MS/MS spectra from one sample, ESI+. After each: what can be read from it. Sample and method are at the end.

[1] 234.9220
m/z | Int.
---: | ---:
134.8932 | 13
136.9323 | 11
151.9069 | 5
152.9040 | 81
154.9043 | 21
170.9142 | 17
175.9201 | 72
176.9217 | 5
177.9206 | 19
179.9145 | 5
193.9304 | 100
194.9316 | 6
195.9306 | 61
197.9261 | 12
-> Reads as inorganic or metal-containing ion. Retention time: 703 s.

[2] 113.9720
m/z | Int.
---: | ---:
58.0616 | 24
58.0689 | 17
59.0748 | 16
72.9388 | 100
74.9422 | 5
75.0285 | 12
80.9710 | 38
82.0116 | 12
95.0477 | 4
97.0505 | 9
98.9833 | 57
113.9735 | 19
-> Reads as inorganic or metal-containing ion. Retention time: 724 s.

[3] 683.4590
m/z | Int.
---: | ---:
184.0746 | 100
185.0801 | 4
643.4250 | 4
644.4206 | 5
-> Reads as siloxane background ion. A better scan would help confirm this. Retention time: 503 s.

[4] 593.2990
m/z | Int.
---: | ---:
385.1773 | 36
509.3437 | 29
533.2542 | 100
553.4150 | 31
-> Reads as siloxane background ion. A better scan would help confirm this. Retention time: 596 s.

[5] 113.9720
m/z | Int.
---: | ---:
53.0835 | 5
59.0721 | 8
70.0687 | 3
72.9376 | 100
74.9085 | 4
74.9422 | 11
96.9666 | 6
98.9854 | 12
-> Reads as inorganic or metal-containing ion. Retention time: 749 s.

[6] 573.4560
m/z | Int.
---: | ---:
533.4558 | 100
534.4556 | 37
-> Reads as siloxane background ion. A better scan would help confirm this. Retention time: 643 s.

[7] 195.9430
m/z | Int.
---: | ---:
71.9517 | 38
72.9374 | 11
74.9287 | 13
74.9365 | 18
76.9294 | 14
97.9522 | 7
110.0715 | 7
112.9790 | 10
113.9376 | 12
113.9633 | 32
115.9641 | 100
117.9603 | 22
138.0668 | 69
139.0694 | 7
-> Reads as inorganic or metal-containing ion. Retention time: 697 s.

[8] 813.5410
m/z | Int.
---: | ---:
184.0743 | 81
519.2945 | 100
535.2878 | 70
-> Reads as siloxane background ion. A better scan would help confirm this. Retention time: 607 s.

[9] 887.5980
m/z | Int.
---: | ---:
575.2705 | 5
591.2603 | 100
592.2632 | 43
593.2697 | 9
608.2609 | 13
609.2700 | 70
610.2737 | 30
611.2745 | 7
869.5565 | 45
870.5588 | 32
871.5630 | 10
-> Reads as siloxane background ion. A better scan would help confirm this. Retention time: 650 s.

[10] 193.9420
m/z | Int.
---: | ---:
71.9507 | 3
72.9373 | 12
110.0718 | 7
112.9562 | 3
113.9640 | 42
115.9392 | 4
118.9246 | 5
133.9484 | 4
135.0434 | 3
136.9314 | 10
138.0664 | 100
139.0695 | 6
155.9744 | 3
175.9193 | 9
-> Reads as inorganic or metal-containing ion. Retention time: 722 s.

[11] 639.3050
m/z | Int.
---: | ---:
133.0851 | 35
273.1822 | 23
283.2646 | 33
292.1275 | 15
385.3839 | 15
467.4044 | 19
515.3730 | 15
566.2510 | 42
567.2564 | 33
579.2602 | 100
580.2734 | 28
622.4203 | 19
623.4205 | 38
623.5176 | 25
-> Assigned ions: 580.2734 C36H38NO6+, 566.2510 C35H36NO6+, 273.1822 C13H25N2O4+. [M+H]+ of C38H42N2O7; best candidate, uncertain: COc1ccc2cc1Oc1ccc(cc1)CC1c3cc(c(OC)cc3CC[N+]1(C)[O-])Oc1c(OC)c(OC)cc3c1C(C2)N(C)CC3. Retention time: 545 s.
Candidates for C38H42N2O7 [M+H]+, with the chance of each: COc1ccc2cc1Oc1ccc(cc1)CC1c3cc(c(OC)cc3CC[N+]1(C)[O-])Oc1c(OC)c(OC)cc3c1C(C2)N(C)CC3: 0.51; none of these: 0.49

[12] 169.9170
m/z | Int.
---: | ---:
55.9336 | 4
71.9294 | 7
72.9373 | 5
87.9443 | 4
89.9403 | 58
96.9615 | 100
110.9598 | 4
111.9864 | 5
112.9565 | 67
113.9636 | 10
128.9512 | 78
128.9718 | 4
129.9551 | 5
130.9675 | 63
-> Reads as inorganic or metal-containing ion. Retention time: 730 s.

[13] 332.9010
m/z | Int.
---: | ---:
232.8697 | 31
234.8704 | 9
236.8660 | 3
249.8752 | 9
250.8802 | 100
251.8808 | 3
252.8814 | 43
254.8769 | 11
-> Reads as inorganic or metal-containing ion. Retention time: 703 s.

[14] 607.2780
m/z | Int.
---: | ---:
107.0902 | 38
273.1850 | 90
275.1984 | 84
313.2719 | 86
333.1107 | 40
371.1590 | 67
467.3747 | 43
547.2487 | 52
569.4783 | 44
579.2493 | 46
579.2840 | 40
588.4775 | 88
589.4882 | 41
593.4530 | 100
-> Reads as siloxane background ion. A better scan would help confirm this. Retention time: 543 s.

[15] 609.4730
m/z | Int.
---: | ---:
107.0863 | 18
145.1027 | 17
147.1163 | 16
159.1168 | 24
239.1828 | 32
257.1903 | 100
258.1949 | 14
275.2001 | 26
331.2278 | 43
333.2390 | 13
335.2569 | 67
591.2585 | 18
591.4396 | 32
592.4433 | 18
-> Reads as siloxane background ion. A better scan would help confirm this. Retention time: 538 s.

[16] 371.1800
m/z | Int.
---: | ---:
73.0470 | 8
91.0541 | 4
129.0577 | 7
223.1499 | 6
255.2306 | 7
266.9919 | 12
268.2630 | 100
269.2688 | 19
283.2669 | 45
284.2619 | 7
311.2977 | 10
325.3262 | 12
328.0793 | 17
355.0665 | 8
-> Reads as siloxane background ion. A better scan would help confirm this. Retention time: 512 s.

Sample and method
Organism or sample type: Camellia sinensis
Material: green tea
Dataset: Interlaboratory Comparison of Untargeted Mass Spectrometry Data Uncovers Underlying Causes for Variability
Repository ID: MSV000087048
